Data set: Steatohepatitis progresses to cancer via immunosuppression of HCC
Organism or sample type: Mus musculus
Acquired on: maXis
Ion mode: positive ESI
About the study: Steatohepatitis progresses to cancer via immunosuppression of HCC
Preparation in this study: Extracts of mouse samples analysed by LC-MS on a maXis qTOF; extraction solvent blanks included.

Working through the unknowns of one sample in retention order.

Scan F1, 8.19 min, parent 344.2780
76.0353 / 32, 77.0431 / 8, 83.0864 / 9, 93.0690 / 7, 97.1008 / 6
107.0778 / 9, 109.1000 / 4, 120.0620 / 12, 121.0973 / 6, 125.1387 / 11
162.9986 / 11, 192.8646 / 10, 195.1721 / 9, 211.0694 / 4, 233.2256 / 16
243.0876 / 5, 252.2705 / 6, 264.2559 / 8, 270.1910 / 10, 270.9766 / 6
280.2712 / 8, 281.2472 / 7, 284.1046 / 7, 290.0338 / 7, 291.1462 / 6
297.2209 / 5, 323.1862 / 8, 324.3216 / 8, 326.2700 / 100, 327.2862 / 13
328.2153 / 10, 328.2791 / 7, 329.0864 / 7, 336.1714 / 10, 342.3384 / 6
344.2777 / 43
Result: Composition C19H38NO4+; not identified further. This scan alone may not settle the call.

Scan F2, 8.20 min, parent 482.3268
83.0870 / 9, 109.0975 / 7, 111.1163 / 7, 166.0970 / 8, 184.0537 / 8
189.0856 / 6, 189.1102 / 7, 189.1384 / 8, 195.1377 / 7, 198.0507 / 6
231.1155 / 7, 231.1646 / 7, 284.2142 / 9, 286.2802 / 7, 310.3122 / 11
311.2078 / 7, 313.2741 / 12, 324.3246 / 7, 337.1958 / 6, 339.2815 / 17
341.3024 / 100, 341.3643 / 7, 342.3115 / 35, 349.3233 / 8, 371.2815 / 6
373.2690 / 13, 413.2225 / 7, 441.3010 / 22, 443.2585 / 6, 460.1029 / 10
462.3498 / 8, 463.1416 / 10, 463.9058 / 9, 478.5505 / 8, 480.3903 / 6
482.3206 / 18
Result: Low-mass fragments fit 166.0970 C8H12N3O+, 111.1163 C8H15+. No formula scored well. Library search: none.

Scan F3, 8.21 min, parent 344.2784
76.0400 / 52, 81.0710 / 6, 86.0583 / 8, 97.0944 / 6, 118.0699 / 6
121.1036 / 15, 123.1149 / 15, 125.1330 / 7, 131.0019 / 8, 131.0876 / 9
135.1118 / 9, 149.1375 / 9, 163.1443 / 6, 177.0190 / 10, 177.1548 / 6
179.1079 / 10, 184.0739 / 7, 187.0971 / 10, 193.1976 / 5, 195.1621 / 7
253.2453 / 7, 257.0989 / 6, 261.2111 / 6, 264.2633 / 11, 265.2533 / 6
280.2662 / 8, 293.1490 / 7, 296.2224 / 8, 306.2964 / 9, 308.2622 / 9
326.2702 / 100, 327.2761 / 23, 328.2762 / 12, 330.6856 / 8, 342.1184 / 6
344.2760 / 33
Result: Ion formula probably C19H38NO4+.
